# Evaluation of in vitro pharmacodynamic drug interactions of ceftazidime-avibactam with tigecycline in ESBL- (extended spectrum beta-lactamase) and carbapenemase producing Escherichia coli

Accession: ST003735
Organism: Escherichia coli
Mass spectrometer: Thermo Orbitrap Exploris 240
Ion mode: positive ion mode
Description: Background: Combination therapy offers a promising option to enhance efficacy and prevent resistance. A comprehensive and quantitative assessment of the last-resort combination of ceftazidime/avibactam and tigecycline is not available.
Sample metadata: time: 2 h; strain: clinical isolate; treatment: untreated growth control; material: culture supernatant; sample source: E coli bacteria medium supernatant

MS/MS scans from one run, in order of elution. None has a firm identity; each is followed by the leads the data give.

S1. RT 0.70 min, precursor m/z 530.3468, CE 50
85.065   15 <C5H9O+>; 91.054   35 <C7H7+>; 133.101   100 <C10H13+>; 149.096   36 <C10H13O+>; 154.998   15; 476.967   16
Call: Tentative composition C31H48NO6+. A better scan would help confirm this.

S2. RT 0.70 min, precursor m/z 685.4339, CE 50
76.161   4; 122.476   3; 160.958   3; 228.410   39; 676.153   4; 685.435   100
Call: Ion formula C42H63NaO4P+; adduct and structure open. This ion alone may not settle the call.

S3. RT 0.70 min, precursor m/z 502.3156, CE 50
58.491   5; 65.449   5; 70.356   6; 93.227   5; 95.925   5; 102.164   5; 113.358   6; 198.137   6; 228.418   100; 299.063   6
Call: Ion formula C29H44NO6+; adduct and structure open. A better scan would help confirm this. Much of the strong signal is not assigned to this ion.

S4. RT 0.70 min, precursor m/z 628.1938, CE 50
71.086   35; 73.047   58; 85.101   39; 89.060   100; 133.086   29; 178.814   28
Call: Likely siloxane background ion. A better scan would help confirm this.

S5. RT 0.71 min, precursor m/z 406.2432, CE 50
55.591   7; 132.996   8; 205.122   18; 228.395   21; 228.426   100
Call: Tentative composition C19H36NO8+. A better scan would help confirm this. Much of the strong signal is not assigned to this ion.

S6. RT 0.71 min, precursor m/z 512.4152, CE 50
57.070   55 <C4H9+>; 71.086   40 <C5H11+>; 73.065   9 <C4H9O+>; 85.101   17 <C6H13+>; 89.060   100 <C4H9O2+>; 133.075   6; 133.086   32 <C6H13O3+>; 321.142   6
Call: Tentatively Dodecylheptaglycol, CCCCCCCCCCCCOCCOCCOCCOCCOCCOCCOCCO or a related isomer (C26H54O8, [M+NH4]+). Likely class: Organooxygen compounds.
Candidates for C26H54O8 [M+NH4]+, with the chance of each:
0.52 Dodecylheptaglycol, CCCCCCCCCCCCOCCOCCOCCOCCOCCOCCOCCO
0.48 not listed

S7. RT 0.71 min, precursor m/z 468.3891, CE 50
55.054   9 <C4H7+>; 57.070   71 <C4H9+>; 69.070   9 <C5H9+>; 71.085   30 <C5H11+>; 73.064   5 <C4H9O+>; 85.101   15 <C6H13+>; 89.060   100; 91.054   8 <C7H7+>; 97.101   8 <C7H13+>; 133.085   25
Call: Tentatively Hexaethylene glycol monododecyl ether, CCCCCCCCCCCCOCCOCCOCCOCCOCCOCCO or a related isomer (C24H50O7, [M+NH4]+).
Candidates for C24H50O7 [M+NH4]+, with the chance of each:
0.54 Hexaethylene glycol monododecyl ether, CCCCCCCCCCCCOCCOCCOCCOCCOCCOCCO
0.46 not listed

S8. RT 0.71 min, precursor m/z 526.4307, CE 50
56.014   6; 57.070   34 <C4H9+>; 59.049   7 <C3H7O+>; 71.085   27 <C5H11+>; 85.101   24 <C6H13+>; 87.044   11 <C4H7O2+>; 89.060   100; 133.086   22; 197.937   6; 227.201   15 <C14H27O2+>; 257.160   6; 505.002   6; 523.995   5
Call: Tentatively CCCCCCCCCCCCCOCCOCCOCCOCCOCCOCCOCCO or a related isomer (C27H56O8, [M+NH4]+). Likely class: Organooxygen compounds.
Candidates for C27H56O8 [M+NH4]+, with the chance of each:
0.66 CCCCCCCCCCCCCOCCOCCOCCOCCOCCOCCOCCO
0.04 CC(C)CCCCCCCCCCOCCOCCOCCOCCOCCOCCOCCO
0.30 not listed

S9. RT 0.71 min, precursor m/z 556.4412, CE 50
71.085   26 <C5H11+>; 73.065   6 <C4H9O+>; 73.905   4; 85.101   14 <C6H13+>; 87.044   6 <C4H7O2+>; 89.060   100 <C4H9O2+>; 133.086   22 <C6H13O3+>; 177.110   6; 253.783   5
Call: [M+NH4]+ of C28H58O9; probably Octaethylene glycol monododecyl ether, CCCCCCCCCCCCOCCOCCOCCOCCOCCOCCOCCOCCO or a near isomer. Likely class: Organooxygen compounds.
Candidates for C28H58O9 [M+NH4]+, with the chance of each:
0.73 Octaethylene glycol monododecyl ether, CCCCCCCCCCCCOCCOCCOCCOCCOCCOCCOCCOCCO
0.27 not listed

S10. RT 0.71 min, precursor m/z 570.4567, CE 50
71.086   29 <C5H11+>; 85.101   14 <C6H13+>; 87.044   18 <C4H7O2+>; 89.060   100 <C4H9O2+>; 133.086   25 <C6H13O3+>; 188.023   6; 227.202   14; 259.761   6; 530.049   8
Call: Tentatively CCCCCCCCCCCCCOCCOCCOCCOCCOCCOCCOCCOCCO or a related isomer (C29H60O9, [M+NH4]+). Likely class: Organooxygen compounds.
Candidates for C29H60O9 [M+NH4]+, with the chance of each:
0.51 CCCCCCCCCCCCCOCCOCCOCCOCCOCCOCCOCCOCCO
0.05 CC(C)CCCCCCCCCCOCCOCCOCCOCCOCCOCCOCCOCCO
0.04 CCCCCCCCCCCC(C)OCCOCCOCCOCCOCCOCCOCCOCCO
0.40 not listed

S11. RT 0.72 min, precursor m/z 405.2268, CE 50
57.070   100 <C4H9+>; 71.086   67 <C5H11+>; 89.060   90; 91.099   51; 105.070   65 <C8H9+>; 281.153   84
Call: Tentative composition C23H33O6+.

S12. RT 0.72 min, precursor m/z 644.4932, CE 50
69.070   6 <C5H9+>; 71.086   22 <C5H11+>; 85.101   19 <C6H13+>; 87.044   16 <C4H7O2+>; 89.060   100 <C4H9O2+>; 118.000   7; 133.085   35 <C6H13O3+>
Call: Tentatively CCCCCCCCCCCCOCCOCCOCCOCCOCCOCCOCCOCCOCCOCCO or a related isomer (C32H66O11, [M+NH4]+). Likely class: Organooxygen compounds.
Candidates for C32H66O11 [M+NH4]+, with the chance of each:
0.51 CCCCCCCCCCCCOCCOCCOCCOCCOCCOCCOCCOCCOCCOCCO
0.49 not listed

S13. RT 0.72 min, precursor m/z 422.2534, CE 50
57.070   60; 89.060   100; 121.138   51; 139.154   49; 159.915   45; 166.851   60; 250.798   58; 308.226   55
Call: Tentative composition C23H36NO6+. A better scan would help confirm this. Much of the strong signal is not assigned to this ion.

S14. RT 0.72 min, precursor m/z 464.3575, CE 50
56.021   15; 57.070   48 <C4H9+ (*CCCC)>; 73.028   16 <C3H5O2+>; 89.060   25; 102.088   14; 171.138   100 <C10H19O2+ (*CCOC(=O)C(CC)CCCC)>; 418.262   15
Call: Likely Tetraethylene glycol di(2-ethylhexanoate), CCCCC(CC)C(=O)OCCOCCOCCOCCOC(=O)C(CC)CCCC (C24H46O7, [M+NH4]+). Likely class: Fatty Acyls.
Candidates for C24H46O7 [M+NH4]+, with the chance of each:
0.88 Tetraethylene glycol di(2-ethylhexanoate), CCCCC(CC)C(=O)OCCOCCOCCOCCOC(=O)C(CC)CCCC
0.12 not listed

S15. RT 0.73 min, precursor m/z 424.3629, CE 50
57.070   59 <C4H9+>; 58.032   11; 61.973   9; 71.085   35 <C5H11+>; 85.101   17 <C6H13+>; 89.059   100; 133.087   20
Call: Tentatively Laureth-5, CCCCCCCCCCCCOCCOCCOCCOCCOCCO or a related isomer (C22H46O6, [M+NH4]+).
Candidates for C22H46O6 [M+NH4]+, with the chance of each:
0.66 Laureth-5, CCCCCCCCCCCCOCCOCCOCCOCCOCCO
0.07 CCCCCC(C)CCCCCOCCOCCOCCOCCOCCO
0.06 CCCCCCCCC(C)CCOCCOCCOCCOCCOCCO
0.03 CCCCCCC(C)CCCCOCCOCCOCCOCCOCCO
0.18 not listed

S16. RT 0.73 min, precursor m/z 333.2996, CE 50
57.070   15 <C4H9+>; 58.065   46; 59.068   5; 71.086   8 <C5H11+>; 89.060   5; 91.054   100 <C7H7+>; 92.057   41; 105.070   4 <C8H9+>; 240.268   10; 241.272   17; 275.847   4
Call: Tentatively 2-[2-(2-tridecoxyethoxy)ethoxy]ethanol, CCCCCCCCCCCCCOCCOCCOCCO or a related isomer (C19H40O4, [M+H]+).
Candidates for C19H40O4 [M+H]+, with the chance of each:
0.52 2-[2-(2-tridecoxyethoxy)ethoxy]ethanol, CCCCCCCCCCCCCOCCOCCOCCO
0.03 2-[2-[2-(11-methyldodecoxy)ethoxy]ethoxy]ethanol, CC(C)CCCCCCCCCCOCCOCCOCCO
0.45 not listed

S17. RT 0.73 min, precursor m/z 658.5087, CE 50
71.086   32 <C5H11+>; 87.044   21 <C4H7O2+>; 89.060   100 <C4H9O2+>; 133.086   32 <C6H13O3+>; 161.092   9; 177.112   11 <C8H17O4+>; 177.186   8; 227.201   13; 290.934   9
Call: Tentatively C13-Alcohol-10-ethoxylate, CCCCCCCCCCCCCOCCOCCOCCOCCOCCOCCOCCOCCOCCOCCO or a related isomer (C33H68O11, [M+NH4]+). Likely class: Organooxygen compounds.
Candidates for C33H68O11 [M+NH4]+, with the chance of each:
0.50 C13-Alcohol-10-ethoxylate, CCCCCCCCCCCCCOCCOCCOCCOCCOCCOCCOCCOCCOCCOCCO
0.05 CC(C)CCCCCCCCCCOCCOCCOCCOCCOCCOCCOCCOCCOCCOCCO
0.45 not listed

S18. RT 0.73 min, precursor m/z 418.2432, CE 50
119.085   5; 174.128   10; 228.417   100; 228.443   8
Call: Tentative composition C20H36NO8+. A better scan would help confirm this. Much of the strong signal is not assigned to this ion.

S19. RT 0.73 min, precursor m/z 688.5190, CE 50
85.101   12 <C6H13+>; 89.060   100 <C4H9O2+>; 133.086   33 <C6H13O3+>; 504.541   10
Call: Tentatively CCCCCCCCCCCCOCCOCCOCCOCCOCCOCCOCCOCCOCCOCCOCCO or a related isomer (C34H70O12, [M+NH4]+).
Candidates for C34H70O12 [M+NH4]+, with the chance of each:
0.59 CCCCCCCCCCCCOCCOCCOCCOCCOCCOCCOCCOCCOCCOCCOCCO
0.41 not listed

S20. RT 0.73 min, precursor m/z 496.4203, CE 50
57.070   95 <C4H9+>; 71.085   53 <C5H11+>; 80.906   23; 85.101   24 <C6H13+>; 89.060   100; 133.087   24; 259.964   21; 294.923   25; 300.704   23
Call: Tentatively 3,6,9,12,15,18-Hexaoxadotriacontan-1-ol, CCCCCCCCCCCCCCOCCOCCOCCOCCOCCOCCO or a related isomer (C26H54O7, [M+NH4]+).
Candidates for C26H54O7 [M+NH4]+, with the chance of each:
0.54 3,6,9,12,15,18-Hexaoxadotriacontan-1-ol, CCCCCCCCCCCCCCOCCOCCOCCOCCOCCOCCO
0.46 not listed

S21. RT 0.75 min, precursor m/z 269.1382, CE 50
55.018   73 <C3H3O+>; 55.054   100 <C4H7+>; 57.070   48 <C4H9+>; 67.054   88 <C5H7+>; 69.070   67 <C5H9+>; 93.070   79 <C7H9+>; 95.086   64 <C7H11+>; 107.085   76 <C8H11+>; 110.071   87; 135.080   60 <C9H11O+>; 156.075   49; 251.154   47
Call: Tentative composition C14H21O5+.

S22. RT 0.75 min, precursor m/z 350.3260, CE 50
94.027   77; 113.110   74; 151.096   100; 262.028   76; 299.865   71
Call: Tentative composition C19H44NO4+. A better scan would help confirm this.
